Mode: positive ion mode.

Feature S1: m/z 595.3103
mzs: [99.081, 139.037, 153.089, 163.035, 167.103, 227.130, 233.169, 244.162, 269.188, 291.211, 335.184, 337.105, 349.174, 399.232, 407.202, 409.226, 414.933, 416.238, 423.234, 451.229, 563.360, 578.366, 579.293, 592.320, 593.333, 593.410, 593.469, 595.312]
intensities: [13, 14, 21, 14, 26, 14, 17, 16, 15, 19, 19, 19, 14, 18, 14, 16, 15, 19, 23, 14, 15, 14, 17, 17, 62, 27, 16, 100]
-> By mass alone: 99.081 C6H11O+. RT = 5.1 min

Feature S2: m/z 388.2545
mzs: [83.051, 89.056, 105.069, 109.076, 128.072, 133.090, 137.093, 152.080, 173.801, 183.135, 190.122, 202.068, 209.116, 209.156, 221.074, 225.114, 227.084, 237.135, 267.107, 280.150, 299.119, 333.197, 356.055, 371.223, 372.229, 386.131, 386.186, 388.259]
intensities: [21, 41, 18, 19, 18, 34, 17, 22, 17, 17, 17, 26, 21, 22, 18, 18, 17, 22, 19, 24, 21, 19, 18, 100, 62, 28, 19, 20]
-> Best ion formula, uncertain: C16H38NO9+. The call may need more than this one scan. Much of the strong signal is not assigned to this ion. RT = 2.2 min

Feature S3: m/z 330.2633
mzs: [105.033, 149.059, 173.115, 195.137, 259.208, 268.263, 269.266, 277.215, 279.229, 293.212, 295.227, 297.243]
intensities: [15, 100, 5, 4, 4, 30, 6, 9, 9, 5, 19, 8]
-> Best ion formula, uncertain: C18H36NO4+. RT = 5.4 min.
Peak assignments: 295.227 C18H31O3+ (loss of H2O + NH3) | 277.215 C18H29O2+ (loss of 2 H2O + NH3) | 268.263 C17H34NO+ (loss of CH2O3) | 149.059 C9H9O2+ (loss of C9H27NO2) | 105.033 C7H5O+

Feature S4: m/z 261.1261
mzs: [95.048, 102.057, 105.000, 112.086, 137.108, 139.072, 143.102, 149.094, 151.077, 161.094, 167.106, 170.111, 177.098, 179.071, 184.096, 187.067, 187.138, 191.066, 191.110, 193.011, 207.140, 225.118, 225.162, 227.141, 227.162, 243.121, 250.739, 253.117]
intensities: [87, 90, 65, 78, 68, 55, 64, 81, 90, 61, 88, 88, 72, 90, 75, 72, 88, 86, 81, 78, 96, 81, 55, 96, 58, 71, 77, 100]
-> By mass alone: 137.108 C8H13N2+. RT = 1.7 min

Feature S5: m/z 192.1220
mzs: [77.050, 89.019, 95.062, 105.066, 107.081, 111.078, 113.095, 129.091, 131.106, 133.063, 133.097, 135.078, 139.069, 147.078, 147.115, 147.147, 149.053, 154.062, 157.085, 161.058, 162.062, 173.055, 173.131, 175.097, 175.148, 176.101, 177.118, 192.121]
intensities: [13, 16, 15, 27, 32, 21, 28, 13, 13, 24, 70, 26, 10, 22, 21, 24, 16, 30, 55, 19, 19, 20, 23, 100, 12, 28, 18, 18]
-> Ion formula C8H18NO4+; adduct and structure open. A better scan would help confirm this. Much of the strong signal is not assigned to this ion. RT = 2.7 min

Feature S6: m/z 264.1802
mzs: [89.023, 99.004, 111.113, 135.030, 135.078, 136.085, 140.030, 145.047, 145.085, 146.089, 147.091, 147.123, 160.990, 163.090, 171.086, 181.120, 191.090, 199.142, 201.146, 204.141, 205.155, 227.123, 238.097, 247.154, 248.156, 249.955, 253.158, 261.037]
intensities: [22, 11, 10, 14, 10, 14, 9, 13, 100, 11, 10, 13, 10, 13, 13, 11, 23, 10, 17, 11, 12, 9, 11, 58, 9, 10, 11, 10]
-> Best ion formula, uncertain: C12H26NO5+. RT = 4.8 min.
Ranked candidates for C12H22O5 [M+NH4]+: dibutyl (s)-malate, CCCCOC(=O)CC(O)C(=O)OCCCC (8%) | butyl 2-(2-butoxy-2-oxoethoxy)acetate, CCCCOC(=O)COCC(=O)OCCCC (6%) | something else (86%)
Peak assignments: 247.154 C12H23O5+ (loss of NH3) | 191.090 C8H15O5+ (loss of C4H11N) | 145.085 C7H13O3+ (loss of C5H13NO2) | 89.023 C3H5O3+ (loss of C9H21NO2)

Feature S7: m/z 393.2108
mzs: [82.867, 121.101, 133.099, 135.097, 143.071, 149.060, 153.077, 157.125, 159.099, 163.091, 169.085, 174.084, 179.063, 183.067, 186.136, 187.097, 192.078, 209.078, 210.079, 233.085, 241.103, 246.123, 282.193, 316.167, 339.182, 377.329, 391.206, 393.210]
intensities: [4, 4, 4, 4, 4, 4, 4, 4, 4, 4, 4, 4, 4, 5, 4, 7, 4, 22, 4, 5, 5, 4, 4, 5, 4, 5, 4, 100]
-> Best ion formula, uncertain: C16H34NaO9+. Another ion of the same compound would help confirm this. RT = 2.5 min

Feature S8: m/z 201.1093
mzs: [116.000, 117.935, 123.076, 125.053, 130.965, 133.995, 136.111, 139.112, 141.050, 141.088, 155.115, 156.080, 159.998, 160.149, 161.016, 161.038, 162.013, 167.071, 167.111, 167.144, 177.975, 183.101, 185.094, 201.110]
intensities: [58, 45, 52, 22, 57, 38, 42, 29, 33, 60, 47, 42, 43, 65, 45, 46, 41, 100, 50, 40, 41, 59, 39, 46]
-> Best ion formula, uncertain: C6H13N6O2+. Another ion of the same compound would help confirm this. Much of the strong signal is not assigned to this ion. RT = 1.2 min

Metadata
Organism or sample type: Homo sapiens
MS platform: maXis
Preparation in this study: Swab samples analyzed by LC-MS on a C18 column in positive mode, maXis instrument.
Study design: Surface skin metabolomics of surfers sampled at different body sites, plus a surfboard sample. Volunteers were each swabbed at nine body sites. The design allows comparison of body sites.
Method: C18 column, positive mode, maXis
Material: skin swab, head
Project: Surferbiome London
